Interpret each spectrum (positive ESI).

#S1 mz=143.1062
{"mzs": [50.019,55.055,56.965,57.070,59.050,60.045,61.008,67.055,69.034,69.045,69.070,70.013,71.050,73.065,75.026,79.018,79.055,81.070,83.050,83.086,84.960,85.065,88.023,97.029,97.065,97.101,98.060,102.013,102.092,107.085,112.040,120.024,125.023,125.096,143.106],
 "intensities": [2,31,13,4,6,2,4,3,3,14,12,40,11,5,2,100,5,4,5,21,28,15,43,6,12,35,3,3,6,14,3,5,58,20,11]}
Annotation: C8H15O2+; most likely C8H14O2 as [M+H]+. No structure assigned. Much of the strong signal is not assigned to this ion. RT 525 s.

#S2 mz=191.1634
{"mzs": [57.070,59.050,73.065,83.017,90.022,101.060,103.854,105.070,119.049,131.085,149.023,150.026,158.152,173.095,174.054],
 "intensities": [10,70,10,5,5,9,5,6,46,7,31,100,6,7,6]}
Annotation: Tentative composition C10H23O3+. Much of the strong signal is not assigned to this ion. RT 527 s.

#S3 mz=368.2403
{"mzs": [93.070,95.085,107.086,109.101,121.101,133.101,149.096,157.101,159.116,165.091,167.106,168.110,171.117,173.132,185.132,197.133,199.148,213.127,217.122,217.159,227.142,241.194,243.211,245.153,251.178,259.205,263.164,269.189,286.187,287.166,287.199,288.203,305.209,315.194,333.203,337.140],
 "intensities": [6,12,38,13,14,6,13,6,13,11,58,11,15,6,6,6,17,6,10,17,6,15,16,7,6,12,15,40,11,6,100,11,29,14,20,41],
 "annotation": ["C7H9+","C7H11+","C8H11+","C8H13+","C9H13+","C10H13+","C10H13O+","C12H13+","C12H15+","C10H13O2+","C10H15O2+","","C13H15+","C13H17+","C14H17+","C15H17+","C15H19+","","","C15H21O+","","C18H25+","C18H27+","","C19H23+","C18H27O+","C16H23O3+","C19H25O+","","","C19H27O2+","","","C20H27O3+","",""]}
Annotation: Tentative composition C20H34NO5+. This ion alone may not settle the call. (p = 0.81). RT 527 s.

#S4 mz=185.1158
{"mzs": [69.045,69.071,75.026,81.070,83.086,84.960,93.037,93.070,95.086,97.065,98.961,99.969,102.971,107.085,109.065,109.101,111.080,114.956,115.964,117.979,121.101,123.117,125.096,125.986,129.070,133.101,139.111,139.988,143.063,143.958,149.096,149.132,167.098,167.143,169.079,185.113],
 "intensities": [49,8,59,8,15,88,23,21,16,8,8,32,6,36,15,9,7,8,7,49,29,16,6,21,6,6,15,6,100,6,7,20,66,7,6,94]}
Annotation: Mass differences fit CH2O2 to 139.111, CH2O2 + H2O to 121.101. Low-mass fragments fit 133.101 C10H13+, 125.096 C8H13O+, 123.117 C9H15+, 121.101 C9H13+, 111.080 C7H11O+, 109.101 C8H13+, 109.065 C7H9O+, 107.085 C8H11+, 97.065 C6H9O+, 95.086 C7H11+, 93.070 C7H9+, 83.086 C6H11+, 81.070 C6H9+. No formula scored well. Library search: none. RT 527 s.

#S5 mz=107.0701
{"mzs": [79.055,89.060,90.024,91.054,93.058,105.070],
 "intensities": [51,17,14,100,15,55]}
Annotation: Ion formula C4H11O3+; adduct and structure open. Much of the strong signal is not assigned to this ion. RT 528 s.

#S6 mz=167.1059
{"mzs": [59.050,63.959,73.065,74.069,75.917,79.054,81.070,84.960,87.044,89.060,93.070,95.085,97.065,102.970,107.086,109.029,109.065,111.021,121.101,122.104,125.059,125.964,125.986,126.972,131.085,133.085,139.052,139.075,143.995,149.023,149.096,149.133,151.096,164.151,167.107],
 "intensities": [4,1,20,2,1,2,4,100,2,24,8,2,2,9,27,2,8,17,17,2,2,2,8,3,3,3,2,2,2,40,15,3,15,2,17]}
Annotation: C10H15O2+; most likely C10H14O2 as [M+H]+. No structure assigned. Much of the strong signal is not assigned to this ion. RT 528 s.

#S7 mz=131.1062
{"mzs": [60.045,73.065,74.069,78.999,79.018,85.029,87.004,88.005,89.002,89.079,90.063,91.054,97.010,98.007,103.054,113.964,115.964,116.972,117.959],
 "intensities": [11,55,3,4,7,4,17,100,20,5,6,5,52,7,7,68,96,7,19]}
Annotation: C7H15O2+; most likely C7H14O2 as [M+H]+. No structure assigned. Much of the strong signal is not assigned to this ion. RT 528 s.

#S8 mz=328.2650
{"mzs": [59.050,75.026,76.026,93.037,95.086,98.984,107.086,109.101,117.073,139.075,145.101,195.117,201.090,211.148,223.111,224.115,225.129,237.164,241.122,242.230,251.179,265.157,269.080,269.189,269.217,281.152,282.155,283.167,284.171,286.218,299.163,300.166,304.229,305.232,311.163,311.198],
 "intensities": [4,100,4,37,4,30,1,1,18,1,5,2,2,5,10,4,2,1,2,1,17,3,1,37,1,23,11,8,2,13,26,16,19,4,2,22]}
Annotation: Mass differences fit C3H6 to 286.218. Low-mass fragments fit 145.101 C11H13+. No formula scored well. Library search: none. RT 529 s.

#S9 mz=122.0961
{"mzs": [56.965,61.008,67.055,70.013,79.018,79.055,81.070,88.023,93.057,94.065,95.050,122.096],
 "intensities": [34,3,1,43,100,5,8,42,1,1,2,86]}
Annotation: Ion formula C8H12N+; adduct and structure open. This scan alone may not settle the call. Much of the strong signal is not assigned to this ion. RT 530 s.

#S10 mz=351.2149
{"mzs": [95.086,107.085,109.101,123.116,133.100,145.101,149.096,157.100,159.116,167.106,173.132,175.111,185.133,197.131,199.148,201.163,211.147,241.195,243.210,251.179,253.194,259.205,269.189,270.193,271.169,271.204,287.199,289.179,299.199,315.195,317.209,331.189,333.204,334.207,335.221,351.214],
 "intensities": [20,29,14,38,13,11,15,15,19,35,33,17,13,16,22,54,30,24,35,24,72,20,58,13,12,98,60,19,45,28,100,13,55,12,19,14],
 "annotation": ["C7H11+","C8H11+","C8H13+","C9H15+","C10H13+","C11H13+","C10H13O+","C12H13+","C12H15+","C10H15O2+","C13H17+","C12H15O+","C14H17+","","C15H19+","C15H21+","","C18H25+","C18H27+","C19H23+","C19H25+","C18H27O+","C19H25O+","","C18H23O2+","C19H27O+","C19H27O2+","C18H25O3+","","C20H27O3+","","","C20H29O4+","","","C20H31O5+ (precursor)"]}
Annotation: Ion formula C20H31O5+; adduct and structure open. (p = 1.00). RT 531 s.

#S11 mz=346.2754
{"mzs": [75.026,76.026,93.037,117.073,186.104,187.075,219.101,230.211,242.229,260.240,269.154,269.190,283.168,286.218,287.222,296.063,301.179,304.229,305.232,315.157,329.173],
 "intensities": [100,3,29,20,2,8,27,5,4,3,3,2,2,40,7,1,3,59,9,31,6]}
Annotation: Mass differences fit C3H6 to 304.229. Formula candidates: C19H40NO2S+ (score 0.09, explains 59%). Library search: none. RT 531 s.

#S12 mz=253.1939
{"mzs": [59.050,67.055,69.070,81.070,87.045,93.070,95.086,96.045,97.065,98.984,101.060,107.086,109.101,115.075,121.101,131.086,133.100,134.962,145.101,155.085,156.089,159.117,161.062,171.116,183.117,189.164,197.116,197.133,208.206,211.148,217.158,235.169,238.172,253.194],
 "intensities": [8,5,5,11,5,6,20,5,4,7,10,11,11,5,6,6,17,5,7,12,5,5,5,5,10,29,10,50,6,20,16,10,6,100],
 "annotation": ["","C5H7+","C5H9+","C6H9+","","C7H9+","C7H11+","","","","","C8H11+","C8H13+","","C9H13+","C10H11+","C10H13+","","C11H13+","C12H11+","","C12H15+","","C13H15+","C14H15+","C14H21+","","C15H17+","","C16H19+","","","C18H22+•","C19H25+ (precursor)"]}
Annotation: Tentative composition C19H25+. (p = 0.85). RT 532 s.

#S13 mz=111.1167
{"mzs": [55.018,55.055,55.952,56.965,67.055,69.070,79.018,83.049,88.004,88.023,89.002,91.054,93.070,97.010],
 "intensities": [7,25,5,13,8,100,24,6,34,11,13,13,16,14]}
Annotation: Ion formula C8H15+; adduct and structure open. Possibly formed in the source. RT 533 s.

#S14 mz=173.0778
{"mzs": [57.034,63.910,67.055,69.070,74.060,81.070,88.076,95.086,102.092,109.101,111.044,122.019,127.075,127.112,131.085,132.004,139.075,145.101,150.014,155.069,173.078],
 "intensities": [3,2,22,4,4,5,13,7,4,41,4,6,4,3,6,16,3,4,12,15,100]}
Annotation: Tentative composition C6H14NaO4+. This scan alone may not settle the call. RT 533 s.

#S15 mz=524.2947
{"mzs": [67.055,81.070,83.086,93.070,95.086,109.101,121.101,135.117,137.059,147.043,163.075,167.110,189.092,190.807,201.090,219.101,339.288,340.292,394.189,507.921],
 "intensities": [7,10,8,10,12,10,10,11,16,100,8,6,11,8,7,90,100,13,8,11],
 "annotation": ["C5H7+","C6H9+","C6H11+","C7H9+","C7H11+","C8H13+","C9H13+","C10H15+","C8H9O2+","C9H7O2+","C10H11O2+","","","","C13H13O2+","C13H15O3+","C21H39O3+","","",""]}
Annotation: A weak lead: LPS 18:1, C24H46NO9P, [M+H]+. (p = 0.61). RT 535 s.

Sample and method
Listed for the study as a whole: Bacteria, Fungi
Instrument: Q Exactive Plus
This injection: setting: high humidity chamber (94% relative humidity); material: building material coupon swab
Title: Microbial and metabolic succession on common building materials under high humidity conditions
